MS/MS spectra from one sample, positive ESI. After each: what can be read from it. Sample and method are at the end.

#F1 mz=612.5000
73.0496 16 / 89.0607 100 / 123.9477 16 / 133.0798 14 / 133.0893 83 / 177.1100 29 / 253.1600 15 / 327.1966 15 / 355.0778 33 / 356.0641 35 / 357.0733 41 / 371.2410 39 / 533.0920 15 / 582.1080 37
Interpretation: Tentative composition C39H66NO4+. RT 436 s.

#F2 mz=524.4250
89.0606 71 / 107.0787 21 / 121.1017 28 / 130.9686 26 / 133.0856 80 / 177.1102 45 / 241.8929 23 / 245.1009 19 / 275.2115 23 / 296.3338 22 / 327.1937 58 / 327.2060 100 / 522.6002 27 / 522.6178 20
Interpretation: Fragments with one fitting formula: 121.1017 C9H13+, 89.0606 C4H9O2+. Formula: undetermined. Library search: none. RT 439 s.

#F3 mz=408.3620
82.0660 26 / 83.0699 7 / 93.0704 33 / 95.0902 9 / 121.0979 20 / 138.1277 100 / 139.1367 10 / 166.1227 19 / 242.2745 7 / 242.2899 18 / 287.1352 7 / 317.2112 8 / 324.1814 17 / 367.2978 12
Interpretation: Fragments with one fitting formula: 138.1277 C9H16N+, 121.0979 C4H13N2O2+, 93.0704 C7H9+, 82.0660 C5H8N+. Candidate ion formulas, none certain: C29H46N+ 0.08. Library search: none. RT 444 s.

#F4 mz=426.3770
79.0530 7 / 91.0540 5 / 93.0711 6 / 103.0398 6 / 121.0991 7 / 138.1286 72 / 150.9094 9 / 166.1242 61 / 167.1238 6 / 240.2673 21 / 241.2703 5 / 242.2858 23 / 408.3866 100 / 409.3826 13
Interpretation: Fragments with one fitting formula: 138.1286 C9H16N+, 103.0398 C4H7O3+, 91.0540 C7H7+. Formula: undetermined. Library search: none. RT 445 s.

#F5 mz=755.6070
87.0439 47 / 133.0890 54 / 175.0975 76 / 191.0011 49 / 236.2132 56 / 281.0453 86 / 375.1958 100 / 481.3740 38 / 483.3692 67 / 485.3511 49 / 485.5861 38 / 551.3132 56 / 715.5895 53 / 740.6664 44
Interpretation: Tentative composition C43H84N2O6P+. RT 453 s.

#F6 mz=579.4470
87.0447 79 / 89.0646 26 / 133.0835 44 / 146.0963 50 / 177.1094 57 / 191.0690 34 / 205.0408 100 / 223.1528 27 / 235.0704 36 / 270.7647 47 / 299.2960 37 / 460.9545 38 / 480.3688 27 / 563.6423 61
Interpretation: Fragments with one fitting formula: 146.0963 C10H12N+, 87.0447 C4H7O2+. Formula: undetermined. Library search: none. RT 459 s.

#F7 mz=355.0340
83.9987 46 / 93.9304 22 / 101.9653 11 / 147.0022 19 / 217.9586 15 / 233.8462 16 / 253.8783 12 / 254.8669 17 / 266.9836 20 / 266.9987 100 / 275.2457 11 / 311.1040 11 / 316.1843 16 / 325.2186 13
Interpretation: Reads as siloxane background ion. A better scan would help confirm this. Estimated probability 0.89. RT 460 s.

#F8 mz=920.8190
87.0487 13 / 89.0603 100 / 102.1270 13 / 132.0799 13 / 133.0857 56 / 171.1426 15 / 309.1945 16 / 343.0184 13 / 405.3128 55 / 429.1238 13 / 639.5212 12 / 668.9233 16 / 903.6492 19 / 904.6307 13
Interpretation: Fragments with one fitting formula: 89.0603 C4H9O2+. Formula: undetermined. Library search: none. RT 466 s.

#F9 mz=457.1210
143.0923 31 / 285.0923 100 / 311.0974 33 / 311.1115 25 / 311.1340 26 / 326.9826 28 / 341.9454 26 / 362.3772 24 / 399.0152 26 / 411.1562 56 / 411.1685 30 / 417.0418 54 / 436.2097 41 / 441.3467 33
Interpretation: Fragments with one fitting formula: 143.0923 C5H11N4O+. Formula: undetermined. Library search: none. RT 475 s.

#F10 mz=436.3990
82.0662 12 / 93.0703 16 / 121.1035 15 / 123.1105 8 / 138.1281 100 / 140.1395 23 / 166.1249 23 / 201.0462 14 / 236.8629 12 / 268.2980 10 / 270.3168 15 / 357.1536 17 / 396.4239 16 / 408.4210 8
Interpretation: Fragments with one fitting formula: 138.1281 C9H16N+, 93.0703 C7H9+. Formula: undetermined. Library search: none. RT 493 s.

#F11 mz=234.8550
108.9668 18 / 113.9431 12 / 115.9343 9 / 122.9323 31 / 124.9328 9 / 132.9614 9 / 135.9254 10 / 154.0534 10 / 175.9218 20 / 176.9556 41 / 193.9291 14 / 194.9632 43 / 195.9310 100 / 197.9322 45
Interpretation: Reads as inorganic or metal-containing ion. Estimated probability 0.65. RT 525 s.

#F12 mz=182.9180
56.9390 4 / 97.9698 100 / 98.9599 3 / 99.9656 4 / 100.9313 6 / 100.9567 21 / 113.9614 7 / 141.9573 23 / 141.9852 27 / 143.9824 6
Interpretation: Reads as inorganic or metal-containing ion. Estimated probability 0.80. RT 536 s.

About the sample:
Organism listed for the study: Lecanicillium psalliotae
Mass spectrometer: Xevo TQ MS
Sample metadata: strain: H35
Dataset: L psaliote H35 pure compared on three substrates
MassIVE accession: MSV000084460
